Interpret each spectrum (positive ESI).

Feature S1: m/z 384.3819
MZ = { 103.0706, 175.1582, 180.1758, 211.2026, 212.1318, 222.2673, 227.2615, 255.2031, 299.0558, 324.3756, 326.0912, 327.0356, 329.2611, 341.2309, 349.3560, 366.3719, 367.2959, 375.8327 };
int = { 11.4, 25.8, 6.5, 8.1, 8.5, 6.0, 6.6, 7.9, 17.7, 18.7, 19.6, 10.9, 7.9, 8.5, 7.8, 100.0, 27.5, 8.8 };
ion = ["", "", "", "", "", "", "", "", "", "", "", "", "", "", "", "C24H48NO+ loss of H2O", "", ""]
Identity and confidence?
Best ion formula, uncertain: C24H50NO2+. Confidence 0.80. Elutes at 2422 s.

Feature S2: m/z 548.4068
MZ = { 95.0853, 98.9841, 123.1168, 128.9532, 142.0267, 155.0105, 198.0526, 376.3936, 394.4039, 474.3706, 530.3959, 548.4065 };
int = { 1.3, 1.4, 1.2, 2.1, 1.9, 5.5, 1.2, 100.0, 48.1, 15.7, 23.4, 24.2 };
ion = ["", "", "", "", "", "C3H8O5P+", "", "C26H50N+ loss of C3H9O6P", "C26H52NO+ loss of C3H7O5P", "C26H53NO4P+ loss of C3H6O2", "C29H57NO5P+ loss of H2O", "C29H59NO6P+ precursor"]
Annotation?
Tentatively the lipid LPE O-24:2 (C29H58NO6P, [M+H]+). A better scan would help confirm this. Confidence 0.69. Elutes at 2475 s.

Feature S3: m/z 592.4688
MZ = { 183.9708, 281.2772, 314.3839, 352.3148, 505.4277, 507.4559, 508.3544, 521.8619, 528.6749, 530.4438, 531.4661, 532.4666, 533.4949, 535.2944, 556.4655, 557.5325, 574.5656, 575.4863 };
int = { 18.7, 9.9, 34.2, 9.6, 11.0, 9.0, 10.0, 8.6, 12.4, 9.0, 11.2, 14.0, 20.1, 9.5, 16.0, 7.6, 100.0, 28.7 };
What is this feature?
Composition C32H67NO6P+; not identified further. A better scan would help confirm this. Much of the strong signal is not assigned to this ion. Elutes at 2456 s.

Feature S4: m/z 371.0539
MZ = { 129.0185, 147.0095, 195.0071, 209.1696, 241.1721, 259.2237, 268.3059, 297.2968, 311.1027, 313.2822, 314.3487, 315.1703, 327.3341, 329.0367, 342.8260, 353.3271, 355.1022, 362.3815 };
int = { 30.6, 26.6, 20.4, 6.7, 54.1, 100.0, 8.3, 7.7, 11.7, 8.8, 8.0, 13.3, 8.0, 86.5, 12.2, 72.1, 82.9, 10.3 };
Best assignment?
Reads as metal adduct ion. A better scan would help confirm this. Confidence 0.76. Elutes at 2410 s.

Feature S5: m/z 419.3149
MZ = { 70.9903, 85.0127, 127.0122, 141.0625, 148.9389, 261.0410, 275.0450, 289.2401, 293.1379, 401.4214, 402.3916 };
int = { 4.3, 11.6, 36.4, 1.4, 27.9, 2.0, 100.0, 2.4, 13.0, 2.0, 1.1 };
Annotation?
Best ion formula, uncertain: C26H43O4+. A better scan would help confirm this. Much of the strong signal is not assigned to this ion. Elutes at 2452 s.

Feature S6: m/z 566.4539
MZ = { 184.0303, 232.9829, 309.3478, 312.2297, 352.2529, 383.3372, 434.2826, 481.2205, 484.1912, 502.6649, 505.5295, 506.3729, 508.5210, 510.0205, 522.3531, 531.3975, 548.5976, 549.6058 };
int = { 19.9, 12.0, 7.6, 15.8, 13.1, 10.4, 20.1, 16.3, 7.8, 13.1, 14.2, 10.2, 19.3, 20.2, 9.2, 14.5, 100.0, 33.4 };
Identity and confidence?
Composition C30H65NO6P+; not identified further. A better scan would help confirm this. Much of the strong signal is not assigned to this ion. Elutes at 2464 s.

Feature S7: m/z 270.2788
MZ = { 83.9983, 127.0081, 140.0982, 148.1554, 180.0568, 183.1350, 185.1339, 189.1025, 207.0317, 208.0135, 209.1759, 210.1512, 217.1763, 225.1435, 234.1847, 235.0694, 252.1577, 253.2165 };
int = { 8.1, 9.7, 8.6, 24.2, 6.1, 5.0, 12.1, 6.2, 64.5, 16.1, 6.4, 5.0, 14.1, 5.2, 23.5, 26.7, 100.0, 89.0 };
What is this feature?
Best ion formula, uncertain: C17H36NO+. A better scan would help confirm this. Much of the strong signal is not assigned to this ion. Elutes at 2432 s.

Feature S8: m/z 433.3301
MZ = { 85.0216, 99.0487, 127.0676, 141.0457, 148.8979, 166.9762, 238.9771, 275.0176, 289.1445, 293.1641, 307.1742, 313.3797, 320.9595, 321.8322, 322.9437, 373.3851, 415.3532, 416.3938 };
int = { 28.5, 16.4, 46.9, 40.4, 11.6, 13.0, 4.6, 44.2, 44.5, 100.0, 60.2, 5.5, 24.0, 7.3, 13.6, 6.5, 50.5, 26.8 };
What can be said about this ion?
Best ion formula, uncertain: C27H45O4+. A better scan would help confirm this. Much of the strong signal is not assigned to this ion. Elutes at 2414 s.

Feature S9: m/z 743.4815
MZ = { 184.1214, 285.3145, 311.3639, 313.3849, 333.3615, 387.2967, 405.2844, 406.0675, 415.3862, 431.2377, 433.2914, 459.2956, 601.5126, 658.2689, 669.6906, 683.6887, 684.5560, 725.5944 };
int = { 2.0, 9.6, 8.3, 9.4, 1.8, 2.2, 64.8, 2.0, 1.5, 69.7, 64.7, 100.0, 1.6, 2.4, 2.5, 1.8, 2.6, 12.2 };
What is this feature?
Formula candidates: C42H67N2O9+ 0.12. Elutes at 2413 s.

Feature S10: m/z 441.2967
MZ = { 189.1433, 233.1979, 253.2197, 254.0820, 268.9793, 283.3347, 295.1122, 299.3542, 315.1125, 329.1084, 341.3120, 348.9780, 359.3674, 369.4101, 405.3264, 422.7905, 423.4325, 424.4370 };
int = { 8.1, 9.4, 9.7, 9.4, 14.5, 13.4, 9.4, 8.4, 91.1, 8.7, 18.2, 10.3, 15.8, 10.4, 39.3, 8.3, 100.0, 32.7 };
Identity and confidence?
Best ion formula, uncertain: C26H42NaO4+. A better scan would help confirm this. Much of the strong signal is not assigned to this ion. Elutes at 2455 s.

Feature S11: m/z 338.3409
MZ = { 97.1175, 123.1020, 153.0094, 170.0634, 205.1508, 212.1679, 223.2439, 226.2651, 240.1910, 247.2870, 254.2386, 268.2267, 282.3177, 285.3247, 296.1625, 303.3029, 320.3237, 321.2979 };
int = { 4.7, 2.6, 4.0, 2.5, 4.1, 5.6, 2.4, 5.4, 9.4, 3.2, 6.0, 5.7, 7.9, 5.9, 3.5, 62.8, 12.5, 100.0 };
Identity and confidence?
Composition C22H44NO+; not identified further. A better scan would help confirm this. Much of the strong signal is not assigned to this ion. Elutes at 2441 s.

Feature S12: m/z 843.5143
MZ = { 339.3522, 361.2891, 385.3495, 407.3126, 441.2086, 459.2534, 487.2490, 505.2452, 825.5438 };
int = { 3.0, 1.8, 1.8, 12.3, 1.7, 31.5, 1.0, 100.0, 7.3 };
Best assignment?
Best ion formula, uncertain: C46H77NaO10P+. A better scan would help confirm this. Elutes at 2478 s.

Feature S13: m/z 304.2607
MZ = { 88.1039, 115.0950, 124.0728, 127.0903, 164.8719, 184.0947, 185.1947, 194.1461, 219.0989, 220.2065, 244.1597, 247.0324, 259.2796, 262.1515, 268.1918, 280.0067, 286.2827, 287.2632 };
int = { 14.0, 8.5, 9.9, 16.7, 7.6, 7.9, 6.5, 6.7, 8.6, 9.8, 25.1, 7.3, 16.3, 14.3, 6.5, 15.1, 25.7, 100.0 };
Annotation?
Composition C18H35NNaO+; not identified further. Another ion of the same compound would help confirm this. Much of the strong signal is not assigned to this ion. Elutes at 2420 s.

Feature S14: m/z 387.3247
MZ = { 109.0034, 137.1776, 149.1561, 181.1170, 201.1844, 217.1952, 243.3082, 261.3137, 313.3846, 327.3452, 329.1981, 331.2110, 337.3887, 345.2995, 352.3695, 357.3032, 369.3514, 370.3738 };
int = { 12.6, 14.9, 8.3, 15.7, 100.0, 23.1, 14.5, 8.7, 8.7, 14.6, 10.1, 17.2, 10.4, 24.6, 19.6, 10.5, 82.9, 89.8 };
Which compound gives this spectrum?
Best ion formula, uncertain: C26H43O2+. Much of the strong signal is not assigned to this ion. Elutes at 2419 s.

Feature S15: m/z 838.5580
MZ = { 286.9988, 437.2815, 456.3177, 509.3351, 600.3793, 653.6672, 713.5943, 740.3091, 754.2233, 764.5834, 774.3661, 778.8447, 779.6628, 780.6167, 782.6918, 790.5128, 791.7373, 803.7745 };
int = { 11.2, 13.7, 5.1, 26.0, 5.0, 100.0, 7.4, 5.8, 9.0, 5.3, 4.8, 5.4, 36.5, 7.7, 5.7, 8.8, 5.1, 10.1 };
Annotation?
Best ion formula, uncertain: C46H81NO10P+. Much of the strong signal is not assigned to this ion. Elutes at 2470 s.

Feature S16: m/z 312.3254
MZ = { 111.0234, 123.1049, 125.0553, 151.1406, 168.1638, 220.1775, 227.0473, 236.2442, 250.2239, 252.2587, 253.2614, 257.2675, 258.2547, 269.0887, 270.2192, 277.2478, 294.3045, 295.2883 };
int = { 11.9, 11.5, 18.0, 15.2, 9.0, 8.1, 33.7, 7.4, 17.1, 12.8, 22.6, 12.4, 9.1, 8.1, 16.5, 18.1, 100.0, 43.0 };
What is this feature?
Best ion formula, uncertain: C20H42NO+. Much of the strong signal is not assigned to this ion. Elutes at 2437 s.

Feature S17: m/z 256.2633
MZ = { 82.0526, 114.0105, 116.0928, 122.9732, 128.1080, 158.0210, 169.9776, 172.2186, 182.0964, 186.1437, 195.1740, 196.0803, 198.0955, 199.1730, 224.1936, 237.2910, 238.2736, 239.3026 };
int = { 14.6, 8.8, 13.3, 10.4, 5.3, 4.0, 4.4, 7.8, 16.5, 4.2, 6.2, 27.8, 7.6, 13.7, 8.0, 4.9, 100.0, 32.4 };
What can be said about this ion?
Best ion formula, uncertain: C16H34NO+. A better scan would help confirm this. Much of the strong signal is not assigned to this ion. Elutes at 2469 s.

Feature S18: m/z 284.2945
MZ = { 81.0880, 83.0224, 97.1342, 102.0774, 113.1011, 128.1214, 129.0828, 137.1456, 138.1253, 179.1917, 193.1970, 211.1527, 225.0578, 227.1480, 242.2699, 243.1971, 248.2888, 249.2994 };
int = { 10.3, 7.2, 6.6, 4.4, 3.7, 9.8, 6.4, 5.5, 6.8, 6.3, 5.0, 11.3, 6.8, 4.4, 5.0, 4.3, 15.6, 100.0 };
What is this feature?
Best ion formula, uncertain: C18H38NO+. Much of the strong signal is not assigned to this ion. Elutes at 2425 s.

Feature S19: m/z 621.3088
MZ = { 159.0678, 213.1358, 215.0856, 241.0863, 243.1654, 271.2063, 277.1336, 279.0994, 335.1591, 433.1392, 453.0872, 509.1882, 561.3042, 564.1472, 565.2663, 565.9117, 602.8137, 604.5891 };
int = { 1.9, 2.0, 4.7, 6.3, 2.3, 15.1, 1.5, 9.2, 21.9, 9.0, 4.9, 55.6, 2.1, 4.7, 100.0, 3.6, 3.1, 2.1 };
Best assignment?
Composition C33H51O7P2+; not identified further. A better scan would help confirm this. Elutes at 2409 s.

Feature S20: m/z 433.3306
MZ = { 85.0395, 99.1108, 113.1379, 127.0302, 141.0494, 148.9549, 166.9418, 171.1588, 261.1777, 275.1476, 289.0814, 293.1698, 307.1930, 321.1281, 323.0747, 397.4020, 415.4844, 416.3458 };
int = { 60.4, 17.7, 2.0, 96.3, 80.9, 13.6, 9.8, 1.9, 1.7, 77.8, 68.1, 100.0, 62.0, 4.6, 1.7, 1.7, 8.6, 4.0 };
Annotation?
Best ion formula, uncertain: C27H45O4+. A better scan would help confirm this. Much of the strong signal is not assigned to this ion. Elutes at 2468 s.

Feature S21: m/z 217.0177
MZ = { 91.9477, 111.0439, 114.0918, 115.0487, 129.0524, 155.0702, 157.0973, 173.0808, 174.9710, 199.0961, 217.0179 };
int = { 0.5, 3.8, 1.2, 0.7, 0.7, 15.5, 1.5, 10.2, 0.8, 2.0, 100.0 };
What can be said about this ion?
Small ions: 111.0439 C6H7O2+. Elutes at 2459 s.

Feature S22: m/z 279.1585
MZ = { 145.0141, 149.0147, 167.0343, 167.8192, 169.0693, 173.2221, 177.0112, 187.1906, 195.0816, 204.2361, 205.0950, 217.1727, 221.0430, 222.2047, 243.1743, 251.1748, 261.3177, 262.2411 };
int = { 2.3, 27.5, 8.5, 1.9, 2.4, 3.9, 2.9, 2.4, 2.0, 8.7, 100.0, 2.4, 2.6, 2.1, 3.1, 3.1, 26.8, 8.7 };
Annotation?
Composition C16H23O4+; not identified further. A better scan would help confirm this. Much of the strong signal is not assigned to this ion. Elutes at 2447 s.

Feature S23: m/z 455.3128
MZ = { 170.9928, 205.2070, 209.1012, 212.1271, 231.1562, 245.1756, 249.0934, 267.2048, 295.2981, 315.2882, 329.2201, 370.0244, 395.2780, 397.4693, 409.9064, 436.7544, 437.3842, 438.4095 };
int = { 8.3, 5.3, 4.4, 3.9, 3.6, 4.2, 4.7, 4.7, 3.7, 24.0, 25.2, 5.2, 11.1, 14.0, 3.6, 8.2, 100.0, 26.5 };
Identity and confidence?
Best ion formula, uncertain: C27H44NaO4+. A better scan would help confirm this. Much of the strong signal is not assigned to this ion. Elutes at 2445 s.

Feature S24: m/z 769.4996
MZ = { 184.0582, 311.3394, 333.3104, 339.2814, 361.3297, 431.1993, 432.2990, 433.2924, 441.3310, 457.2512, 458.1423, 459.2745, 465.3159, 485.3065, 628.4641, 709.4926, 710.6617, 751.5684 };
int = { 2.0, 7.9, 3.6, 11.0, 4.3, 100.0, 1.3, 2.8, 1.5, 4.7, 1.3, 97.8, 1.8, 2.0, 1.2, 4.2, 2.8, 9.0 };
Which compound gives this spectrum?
Best ion formula, uncertain: C40H75NaO10P+. Another ion of the same compound would help confirm this. Elutes at 2474 s.

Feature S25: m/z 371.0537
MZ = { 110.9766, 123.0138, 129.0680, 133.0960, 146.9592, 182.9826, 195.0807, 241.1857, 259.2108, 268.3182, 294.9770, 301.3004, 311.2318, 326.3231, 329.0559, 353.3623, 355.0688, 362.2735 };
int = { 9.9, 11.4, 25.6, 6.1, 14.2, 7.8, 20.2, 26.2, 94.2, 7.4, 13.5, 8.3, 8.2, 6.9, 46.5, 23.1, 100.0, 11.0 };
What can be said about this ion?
Reads as metal adduct ion. A better scan would help confirm this. Confidence 0.76. Elutes at 2471 s.

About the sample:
Organism or sample type: Homo sapiens
Mass spectrometer: LTQ Orbitrap Velos
Run details: time: 24 hours; method: lipidomics, positive mode; treatment: mock infection; material: Calu-3 2B4 cells
Title: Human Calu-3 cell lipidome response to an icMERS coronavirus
